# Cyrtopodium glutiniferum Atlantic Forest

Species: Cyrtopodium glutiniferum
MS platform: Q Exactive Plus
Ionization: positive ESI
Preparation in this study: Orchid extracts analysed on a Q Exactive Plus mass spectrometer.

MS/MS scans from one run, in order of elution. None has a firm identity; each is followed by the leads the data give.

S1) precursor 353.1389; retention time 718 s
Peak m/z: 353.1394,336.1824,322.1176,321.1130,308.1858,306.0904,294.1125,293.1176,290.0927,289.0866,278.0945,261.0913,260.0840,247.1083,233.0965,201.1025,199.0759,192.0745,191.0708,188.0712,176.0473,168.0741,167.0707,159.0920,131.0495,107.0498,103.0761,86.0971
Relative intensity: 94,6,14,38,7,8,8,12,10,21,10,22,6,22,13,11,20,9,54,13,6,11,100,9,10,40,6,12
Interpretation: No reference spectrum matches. No confident formula. Losses from the precursor: CH4O to 321.1130, C2H4O2 to 293.1176. Fragments with one fitting formula: 131.0495 C9H7O+, 107.0498 C7H7O+, 103.0761 C5H11O2+, 86.0971 C5H12N+.

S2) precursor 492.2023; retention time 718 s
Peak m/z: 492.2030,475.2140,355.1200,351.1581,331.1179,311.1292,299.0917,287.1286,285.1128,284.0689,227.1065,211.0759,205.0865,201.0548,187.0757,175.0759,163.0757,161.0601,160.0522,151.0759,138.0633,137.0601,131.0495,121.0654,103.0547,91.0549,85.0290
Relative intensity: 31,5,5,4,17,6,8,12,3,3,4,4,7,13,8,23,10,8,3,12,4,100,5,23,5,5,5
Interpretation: Ion formula probably C28H30NO7+.

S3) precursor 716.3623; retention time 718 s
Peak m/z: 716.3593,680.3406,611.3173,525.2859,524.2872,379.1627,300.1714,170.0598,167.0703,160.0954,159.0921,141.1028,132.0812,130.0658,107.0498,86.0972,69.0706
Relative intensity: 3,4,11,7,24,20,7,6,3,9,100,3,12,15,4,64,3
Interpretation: Fragment formulas: 159.0921 C10H11N2+, 86.0972 C5H12N+. Ion formula probably C34H50N7O10+.

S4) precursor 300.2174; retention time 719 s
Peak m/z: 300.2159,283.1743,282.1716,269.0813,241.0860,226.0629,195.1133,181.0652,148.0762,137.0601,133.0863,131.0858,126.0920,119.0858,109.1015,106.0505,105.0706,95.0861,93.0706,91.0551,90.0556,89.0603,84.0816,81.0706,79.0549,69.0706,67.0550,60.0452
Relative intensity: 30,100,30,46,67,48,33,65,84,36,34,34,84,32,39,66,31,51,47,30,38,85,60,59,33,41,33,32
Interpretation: Ion formula probably C16H30NO4+.

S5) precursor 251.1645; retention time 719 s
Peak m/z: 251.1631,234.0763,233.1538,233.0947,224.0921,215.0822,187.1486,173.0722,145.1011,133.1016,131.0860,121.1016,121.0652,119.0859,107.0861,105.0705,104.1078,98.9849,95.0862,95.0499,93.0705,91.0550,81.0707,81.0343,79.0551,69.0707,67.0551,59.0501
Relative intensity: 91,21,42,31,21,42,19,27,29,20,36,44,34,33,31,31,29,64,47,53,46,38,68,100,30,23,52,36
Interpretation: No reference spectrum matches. No confident formula. Losses from the precursor: H2O to 233.1538, CH2O2 + H2O to 187.1486. Fragments with one fitting formula: 95.0862 C7H11+, 95.0499 C6H7O+, 81.0707 C6H9+, 81.0343 C5H5O+, 67.0551 C5H7+.

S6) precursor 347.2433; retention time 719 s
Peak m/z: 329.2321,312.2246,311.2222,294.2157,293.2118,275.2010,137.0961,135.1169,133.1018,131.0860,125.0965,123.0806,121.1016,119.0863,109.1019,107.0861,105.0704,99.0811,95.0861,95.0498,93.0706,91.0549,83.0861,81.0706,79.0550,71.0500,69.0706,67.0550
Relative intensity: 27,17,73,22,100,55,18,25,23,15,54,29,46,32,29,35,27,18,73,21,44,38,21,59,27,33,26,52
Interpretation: A weak lead: FA 18:1;O4, C18H34O6, [M+H]+.

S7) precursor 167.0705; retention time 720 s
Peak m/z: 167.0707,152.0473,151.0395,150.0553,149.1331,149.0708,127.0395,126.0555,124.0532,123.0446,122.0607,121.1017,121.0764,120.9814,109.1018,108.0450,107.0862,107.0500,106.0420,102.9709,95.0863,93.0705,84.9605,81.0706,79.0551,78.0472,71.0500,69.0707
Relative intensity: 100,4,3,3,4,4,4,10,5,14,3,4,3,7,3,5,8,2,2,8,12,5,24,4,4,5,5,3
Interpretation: Main product ions: 123.0446 C7H7O2+, 95.0863 C7H11+, 71.0500 C4H7O+. Ion C9H11O3+, likely [M+H]+ of C9H10O3; structure open.

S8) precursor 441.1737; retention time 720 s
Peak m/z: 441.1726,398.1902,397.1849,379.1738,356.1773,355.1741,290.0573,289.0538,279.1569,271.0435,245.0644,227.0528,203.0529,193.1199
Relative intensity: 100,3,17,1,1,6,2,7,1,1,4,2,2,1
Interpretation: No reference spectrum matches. No confident formula. Losses from the precursor: CO2 to 397.1849, C3H2O3 to 355.1741.

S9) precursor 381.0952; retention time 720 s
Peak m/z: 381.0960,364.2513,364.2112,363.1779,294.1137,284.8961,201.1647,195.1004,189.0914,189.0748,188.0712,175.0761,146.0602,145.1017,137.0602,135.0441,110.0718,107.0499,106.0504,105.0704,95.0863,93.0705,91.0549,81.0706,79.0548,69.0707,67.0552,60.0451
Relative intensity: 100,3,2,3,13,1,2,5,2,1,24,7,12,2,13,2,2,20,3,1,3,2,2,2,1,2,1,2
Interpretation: Ion formula C16H22KO8+; adduct and structure open. Another ion of the same compound would help confirm this.

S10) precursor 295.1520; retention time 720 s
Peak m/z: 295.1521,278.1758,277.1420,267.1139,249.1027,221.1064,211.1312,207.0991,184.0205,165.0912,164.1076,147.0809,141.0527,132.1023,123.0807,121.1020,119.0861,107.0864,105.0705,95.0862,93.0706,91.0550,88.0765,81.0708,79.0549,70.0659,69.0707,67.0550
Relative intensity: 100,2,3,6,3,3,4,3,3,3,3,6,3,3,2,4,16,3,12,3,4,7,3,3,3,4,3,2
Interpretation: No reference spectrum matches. No confident formula. Losses from the precursor: H2O to 277.1420. Fragments with one fitting formula: 119.0861 C9H11+, 105.0705 C8H9+, 93.0706 C7H9+, 91.0550 C7H7+, 70.0659 C4H8N+. Commonly read as 91.0550 (benzyl or tropylium), 70.0659 (proline immonium), though other structures fit.

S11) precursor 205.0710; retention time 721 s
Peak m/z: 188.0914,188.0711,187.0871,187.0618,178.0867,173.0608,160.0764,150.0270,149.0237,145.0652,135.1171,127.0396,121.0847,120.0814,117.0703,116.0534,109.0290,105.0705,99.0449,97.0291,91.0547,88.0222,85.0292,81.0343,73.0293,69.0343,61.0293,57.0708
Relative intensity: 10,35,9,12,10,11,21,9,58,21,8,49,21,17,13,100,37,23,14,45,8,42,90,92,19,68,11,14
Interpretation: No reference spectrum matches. No confident formula. Losses from the precursor: H2O to 187.0618, C5H8O4 to 73.0293. Fragments with one fitting formula: 127.0396 C6H7O3+, 97.0291 C5H5O2+, 85.0292 C4H5O2+, 81.0343 C5H5O+, 69.0343 C4H5O+.

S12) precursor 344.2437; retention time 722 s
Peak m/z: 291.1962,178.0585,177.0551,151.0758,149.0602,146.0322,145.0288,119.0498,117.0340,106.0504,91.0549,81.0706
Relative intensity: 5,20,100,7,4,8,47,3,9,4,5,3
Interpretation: Ion formula probably C18H34NO5+.

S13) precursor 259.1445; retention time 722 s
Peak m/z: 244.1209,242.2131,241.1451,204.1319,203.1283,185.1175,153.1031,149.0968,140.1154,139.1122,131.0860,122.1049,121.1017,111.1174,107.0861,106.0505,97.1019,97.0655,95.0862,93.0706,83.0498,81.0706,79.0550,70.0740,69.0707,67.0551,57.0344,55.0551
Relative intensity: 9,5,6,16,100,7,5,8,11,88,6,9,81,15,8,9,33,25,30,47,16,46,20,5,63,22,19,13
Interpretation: Ion formula probably C15H19N2O2+. Another ion of the same compound would help confirm this.

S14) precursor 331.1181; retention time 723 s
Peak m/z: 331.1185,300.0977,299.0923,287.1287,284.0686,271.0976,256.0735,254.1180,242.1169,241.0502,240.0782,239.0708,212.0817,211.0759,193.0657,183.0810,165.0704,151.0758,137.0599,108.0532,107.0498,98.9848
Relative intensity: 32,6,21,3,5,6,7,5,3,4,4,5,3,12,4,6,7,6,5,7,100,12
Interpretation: Main product ions: 299.0923 C17H15O5+, 211.0759 C14H11O2+, 183.0810 C13H11O+, 165.0704 C13H9+, 151.0758 C9H11O2+, 107.0498 C7H7O+. Ion C18H19O6+, likely [M+H]+ of C18H18O6; structure open.

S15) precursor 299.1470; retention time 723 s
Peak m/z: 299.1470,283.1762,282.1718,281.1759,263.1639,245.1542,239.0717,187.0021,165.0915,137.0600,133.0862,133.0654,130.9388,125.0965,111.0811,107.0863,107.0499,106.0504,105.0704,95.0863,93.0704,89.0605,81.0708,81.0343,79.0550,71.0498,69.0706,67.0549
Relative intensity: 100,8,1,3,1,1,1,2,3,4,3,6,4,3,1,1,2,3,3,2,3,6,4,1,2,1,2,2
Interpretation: Ion formula probably C13H24NaO6+. This spectrum alone may not be enough to confirm it.

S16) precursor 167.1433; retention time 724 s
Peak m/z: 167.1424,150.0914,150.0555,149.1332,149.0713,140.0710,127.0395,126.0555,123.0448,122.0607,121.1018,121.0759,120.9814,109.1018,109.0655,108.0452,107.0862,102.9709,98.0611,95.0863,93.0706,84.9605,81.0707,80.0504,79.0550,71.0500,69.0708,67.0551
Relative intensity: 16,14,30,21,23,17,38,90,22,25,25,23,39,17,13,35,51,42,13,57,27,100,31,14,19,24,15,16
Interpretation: Ion C11H19O+, likely [M+H]+ of C11H18O; structure open. Much of the strong signal is not assigned to this ion.

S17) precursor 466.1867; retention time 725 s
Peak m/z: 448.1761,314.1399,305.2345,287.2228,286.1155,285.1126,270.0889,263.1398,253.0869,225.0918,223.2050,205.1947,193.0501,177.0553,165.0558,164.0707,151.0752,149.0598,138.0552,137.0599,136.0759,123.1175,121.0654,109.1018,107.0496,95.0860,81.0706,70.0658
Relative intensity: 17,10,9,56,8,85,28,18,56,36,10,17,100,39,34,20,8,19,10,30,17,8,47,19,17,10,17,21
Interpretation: Main product ions: 253.0869 C16H13O3+, 193.0501 C10H9O4+, 177.0553 C10H9O3+, 121.0654 C8H9O+. Ion C26H28NO7+, likely [M+H]+ of C26H27NO7; structure open.

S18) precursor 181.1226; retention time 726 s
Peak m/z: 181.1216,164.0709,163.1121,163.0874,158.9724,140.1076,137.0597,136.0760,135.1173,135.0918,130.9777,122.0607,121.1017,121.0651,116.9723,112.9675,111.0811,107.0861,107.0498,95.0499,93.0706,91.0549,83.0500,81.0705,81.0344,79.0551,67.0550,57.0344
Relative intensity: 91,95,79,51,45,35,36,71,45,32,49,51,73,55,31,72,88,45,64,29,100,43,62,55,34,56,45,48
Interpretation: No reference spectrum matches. No confident formula. Losses from the precursor: H2O to 163.1121, CH2O2 to 135.1173, C2H4O2 to 121.1017. Fragments with one fitting formula: 136.0760 C8H10NO+, 121.1017 C9H13+, 111.0811 C7H11O+, 107.0498 C7H7O+, 93.0706 C7H9+. Commonly read as 136.0760 (tyrosine immonium), though other structures fit.

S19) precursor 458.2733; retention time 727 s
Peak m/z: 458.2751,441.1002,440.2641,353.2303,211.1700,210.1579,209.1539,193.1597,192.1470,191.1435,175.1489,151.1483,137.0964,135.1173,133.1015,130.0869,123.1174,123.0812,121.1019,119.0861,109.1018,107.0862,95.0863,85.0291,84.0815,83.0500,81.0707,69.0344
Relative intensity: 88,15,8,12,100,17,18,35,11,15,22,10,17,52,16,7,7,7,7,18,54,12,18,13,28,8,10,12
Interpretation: Ion C21H41NNaO8+, likely [M+Na]+ of C21H41NO8; structure open. A better scan would help confirm this.
